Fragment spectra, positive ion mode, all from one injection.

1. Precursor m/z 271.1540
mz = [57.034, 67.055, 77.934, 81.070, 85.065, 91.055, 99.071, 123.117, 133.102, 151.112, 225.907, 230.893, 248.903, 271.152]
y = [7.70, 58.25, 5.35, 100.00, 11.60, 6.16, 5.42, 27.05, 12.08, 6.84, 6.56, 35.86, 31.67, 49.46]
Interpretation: Tentative composition C14H23O5+. Confidence 0.74. Retention time: 5.5 min.
Peaks: 271.152 = precursor; 151.112 = C10H15O+ loss of C4H8O4; 133.102 = C10H13+ loss of C4H10O5; 123.117 = C9H15+ loss of C5H8O5; 91.055 = C7H7+ loss of C7H16O5; 85.065 = C5H9O+ loss of C9H14O4; 81.070 = C6H9+ loss of C8H14O5; 67.055 = C5H7+; 57.034 = C3H5O+

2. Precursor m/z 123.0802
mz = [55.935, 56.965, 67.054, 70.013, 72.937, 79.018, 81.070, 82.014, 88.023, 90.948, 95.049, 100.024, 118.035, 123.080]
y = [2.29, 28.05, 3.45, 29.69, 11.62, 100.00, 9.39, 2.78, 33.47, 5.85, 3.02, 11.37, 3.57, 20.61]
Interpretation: Likely formula C8H10O ([M+H]+, ion C8H11O+). Retention time: 5.8 min.

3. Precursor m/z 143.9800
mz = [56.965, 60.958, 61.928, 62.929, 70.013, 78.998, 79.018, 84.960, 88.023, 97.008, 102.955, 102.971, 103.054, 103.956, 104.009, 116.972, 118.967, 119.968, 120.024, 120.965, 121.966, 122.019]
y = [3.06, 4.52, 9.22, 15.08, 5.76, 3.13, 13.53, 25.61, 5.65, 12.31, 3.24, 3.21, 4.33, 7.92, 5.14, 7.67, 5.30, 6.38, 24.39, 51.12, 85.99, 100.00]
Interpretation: Reads as inorganic or metal-containing ion. Confidence 0.80. Retention time: 5.6 min.

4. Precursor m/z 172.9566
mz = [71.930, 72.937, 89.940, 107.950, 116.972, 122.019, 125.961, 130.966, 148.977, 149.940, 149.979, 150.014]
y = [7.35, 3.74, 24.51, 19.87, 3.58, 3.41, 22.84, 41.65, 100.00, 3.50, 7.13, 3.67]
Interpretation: Reads as inorganic or metal-containing ion. Confidence 0.80. Retention time: 5.4 min.

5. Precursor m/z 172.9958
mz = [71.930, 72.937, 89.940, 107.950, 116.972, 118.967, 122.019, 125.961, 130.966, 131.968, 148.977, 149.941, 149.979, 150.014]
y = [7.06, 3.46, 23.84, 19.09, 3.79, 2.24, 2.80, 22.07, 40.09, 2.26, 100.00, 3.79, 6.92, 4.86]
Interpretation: Reads as inorganic or metal-containing ion. Confidence 0.80. Retention time: 5.4 min.

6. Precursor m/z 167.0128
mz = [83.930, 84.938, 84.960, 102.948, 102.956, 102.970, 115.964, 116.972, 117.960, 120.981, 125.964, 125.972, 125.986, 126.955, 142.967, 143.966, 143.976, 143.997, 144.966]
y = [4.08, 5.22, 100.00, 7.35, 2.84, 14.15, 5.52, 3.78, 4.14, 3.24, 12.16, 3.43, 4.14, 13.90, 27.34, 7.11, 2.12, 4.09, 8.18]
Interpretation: Reads as inorganic or metal-containing ion. Confidence 0.80. Retention time: 5.4 min.

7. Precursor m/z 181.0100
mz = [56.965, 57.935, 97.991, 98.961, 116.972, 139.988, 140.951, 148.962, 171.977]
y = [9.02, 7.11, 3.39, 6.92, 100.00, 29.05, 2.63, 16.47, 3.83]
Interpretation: Reads as inorganic or metal-containing ion. Confidence 0.80. Retention time: 5.8 min.

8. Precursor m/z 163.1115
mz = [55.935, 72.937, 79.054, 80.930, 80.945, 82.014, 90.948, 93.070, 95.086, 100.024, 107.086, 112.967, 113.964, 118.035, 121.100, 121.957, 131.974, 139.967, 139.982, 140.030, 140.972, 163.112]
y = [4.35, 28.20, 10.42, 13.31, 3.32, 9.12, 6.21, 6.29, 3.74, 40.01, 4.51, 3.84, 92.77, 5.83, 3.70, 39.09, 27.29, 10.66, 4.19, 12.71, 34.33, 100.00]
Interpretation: Tentative composition C11H15O+. A better scan would help confirm this. Some main peaks are unassigned, so the spectrum may be mixed. Retention time: 5.8 min.

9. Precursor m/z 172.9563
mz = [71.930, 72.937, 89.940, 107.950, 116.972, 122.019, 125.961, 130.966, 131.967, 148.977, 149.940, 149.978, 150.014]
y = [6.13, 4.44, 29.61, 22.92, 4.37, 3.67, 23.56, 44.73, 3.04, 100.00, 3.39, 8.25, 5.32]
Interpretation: Reads as inorganic or metal-containing ion. Confidence 0.80. Retention time: 5.9 min.

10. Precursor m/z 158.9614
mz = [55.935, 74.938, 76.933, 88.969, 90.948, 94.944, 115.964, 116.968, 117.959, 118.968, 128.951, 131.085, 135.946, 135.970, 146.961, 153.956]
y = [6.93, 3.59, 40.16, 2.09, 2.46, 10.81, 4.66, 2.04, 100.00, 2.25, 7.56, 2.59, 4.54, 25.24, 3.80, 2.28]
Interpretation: Reads as inorganic or metal-containing ion. Confidence 0.80. Retention time: 5.7 min.

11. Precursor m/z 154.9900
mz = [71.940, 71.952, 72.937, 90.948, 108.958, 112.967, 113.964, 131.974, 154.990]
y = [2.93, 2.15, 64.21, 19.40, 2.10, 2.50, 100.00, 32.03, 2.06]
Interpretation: Reads as inorganic or metal-containing ion. Confidence 0.80. Retention time: 5.8 min.

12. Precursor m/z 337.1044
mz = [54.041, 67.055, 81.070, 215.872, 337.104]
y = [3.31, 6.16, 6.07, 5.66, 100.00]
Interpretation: Tentative composition C18H18NaO5+. Confidence 0.64. Retention time: 5.8 min.
Candidates for C18H18O5 [M+Na]+, with the chance of each: 23% CC(=O)OC(CC=C(C)C)c1coc(C2=CC(=O)C=CC2=O)c1; 4% Cc1c(O)ccc2c(COC(=O)CC3C=CCC3)cc(=O)oc12; 73% none of these
Peaks: 337.104 = precursor; 81.070 = C6H9+; 67.055 = C5H7+

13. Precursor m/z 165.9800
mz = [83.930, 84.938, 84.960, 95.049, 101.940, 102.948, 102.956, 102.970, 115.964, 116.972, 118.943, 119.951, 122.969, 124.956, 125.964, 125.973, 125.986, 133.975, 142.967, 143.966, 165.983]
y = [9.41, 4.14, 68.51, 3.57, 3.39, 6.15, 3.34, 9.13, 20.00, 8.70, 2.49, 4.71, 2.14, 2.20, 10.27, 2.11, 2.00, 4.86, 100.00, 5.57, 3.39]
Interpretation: Reads as inorganic or metal-containing ion. Confidence 0.80. Retention time: 5.5 min.

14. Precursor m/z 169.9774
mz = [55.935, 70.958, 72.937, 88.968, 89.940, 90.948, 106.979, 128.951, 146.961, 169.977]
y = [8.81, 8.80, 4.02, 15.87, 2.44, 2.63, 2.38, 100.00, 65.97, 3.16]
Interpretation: Reads as inorganic or metal-containing ion. Confidence 0.80. Retention time: 5.6 min.

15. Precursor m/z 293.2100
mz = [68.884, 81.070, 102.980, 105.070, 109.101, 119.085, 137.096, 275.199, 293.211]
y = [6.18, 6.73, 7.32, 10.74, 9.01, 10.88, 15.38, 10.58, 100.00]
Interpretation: Tentative composition C18H29O3+. A better scan would help confirm this. Confidence 0.84. Retention time: 5.4 min.
Candidates, with the chance of each: 7% 10-OPDA, CCC=CCC1C=CC(=O)C1CCCCCCCC(=O)O as [M+H]+; 3% 8-(3-hydroxy-5-oxo-2-pent-2-enylcyclopentyl)octanoic acid, CCC=CCC1C(O)CC(=O)C1CCCCCCCC(=O)O as [M+H-H2O]+; 90% none of these
Peaks: 293.211 = precursor; 137.096 = C9H13O+ loss of C9H16O2; 119.085 = C9H11+ loss of C9H18O3; 109.101 = C8H13+ loss of C10H16O3; 105.070 = C8H9+ loss of C10H20O3; 81.070 = C6H9+

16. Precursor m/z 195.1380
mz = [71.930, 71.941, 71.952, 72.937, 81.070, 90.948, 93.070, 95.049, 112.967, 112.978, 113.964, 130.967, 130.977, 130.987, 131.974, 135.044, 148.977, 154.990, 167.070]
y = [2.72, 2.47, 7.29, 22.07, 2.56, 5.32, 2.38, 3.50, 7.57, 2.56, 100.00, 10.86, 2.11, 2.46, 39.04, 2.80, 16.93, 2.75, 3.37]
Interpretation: Likely formula C12H18O2 ([M+H]+, ion C12H19O2+). Some main peaks are unassigned, so the spectrum may be mixed. Retention time: 5.6 min.

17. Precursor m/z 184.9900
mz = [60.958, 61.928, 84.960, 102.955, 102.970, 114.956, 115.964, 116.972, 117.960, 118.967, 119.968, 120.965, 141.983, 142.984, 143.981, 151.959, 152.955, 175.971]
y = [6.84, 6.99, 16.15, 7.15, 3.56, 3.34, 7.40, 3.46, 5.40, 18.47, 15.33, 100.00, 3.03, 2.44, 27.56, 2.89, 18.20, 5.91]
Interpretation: Reads as inorganic or metal-containing ion. Confidence 0.80. Retention time: 5.4 min.

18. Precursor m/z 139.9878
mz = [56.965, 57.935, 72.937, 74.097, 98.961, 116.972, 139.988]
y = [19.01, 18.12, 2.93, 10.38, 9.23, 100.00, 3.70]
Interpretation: Reads as inorganic or metal-containing ion. A better scan would help confirm this. Confidence 0.78. Retention time: 5.4 min.

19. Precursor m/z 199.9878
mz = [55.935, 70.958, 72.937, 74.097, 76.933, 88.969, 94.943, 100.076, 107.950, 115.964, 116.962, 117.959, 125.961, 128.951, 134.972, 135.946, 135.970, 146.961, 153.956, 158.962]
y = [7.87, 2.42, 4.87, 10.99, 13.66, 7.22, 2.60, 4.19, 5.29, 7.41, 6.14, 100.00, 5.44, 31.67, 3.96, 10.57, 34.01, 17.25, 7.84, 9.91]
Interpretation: Reads as inorganic or metal-containing ion. Confidence 0.80. Retention time: 5.4 min.

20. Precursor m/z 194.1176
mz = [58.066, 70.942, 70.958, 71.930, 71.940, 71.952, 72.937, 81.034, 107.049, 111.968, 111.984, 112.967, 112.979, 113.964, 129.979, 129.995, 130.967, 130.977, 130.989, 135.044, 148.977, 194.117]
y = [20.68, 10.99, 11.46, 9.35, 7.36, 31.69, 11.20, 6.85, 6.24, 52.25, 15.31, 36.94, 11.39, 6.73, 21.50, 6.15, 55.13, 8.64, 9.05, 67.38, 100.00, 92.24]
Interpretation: Ion formula C11H16NO2+; adduct and structure open. Some main peaks are unassigned, so the spectrum may be mixed. Retention time: 5.5 min.

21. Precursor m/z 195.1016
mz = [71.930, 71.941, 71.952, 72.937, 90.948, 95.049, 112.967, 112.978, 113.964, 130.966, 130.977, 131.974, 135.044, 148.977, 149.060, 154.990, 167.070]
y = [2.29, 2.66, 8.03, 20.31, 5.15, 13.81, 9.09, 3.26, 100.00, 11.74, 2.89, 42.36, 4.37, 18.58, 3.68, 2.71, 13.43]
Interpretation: Likely formula C11H14O3 ([M+H]+, ion C11H15O3+). Some main peaks are unassigned, so the spectrum may be mixed. Retention time: 5.5 min.

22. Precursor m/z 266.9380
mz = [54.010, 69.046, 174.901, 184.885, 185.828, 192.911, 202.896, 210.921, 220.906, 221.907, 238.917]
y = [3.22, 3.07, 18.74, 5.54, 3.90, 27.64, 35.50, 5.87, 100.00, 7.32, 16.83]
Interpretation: Reads as inorganic or metal-containing ion. Confidence 0.80. Retention time: 5.5 min.

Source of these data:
Organism: Mus musculus
Instrument: Q Exactive
Preparation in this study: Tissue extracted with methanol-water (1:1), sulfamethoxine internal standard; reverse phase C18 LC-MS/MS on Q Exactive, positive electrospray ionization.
Run details: method: C18 reverse phase, positive ESI, Q Exactive; material: uterine cervix; extract: methanol-water (1:1); sex: female
Dataset: ABX 3D Mouse Plates 17-21
Keywords: Antibiotics, mouse models
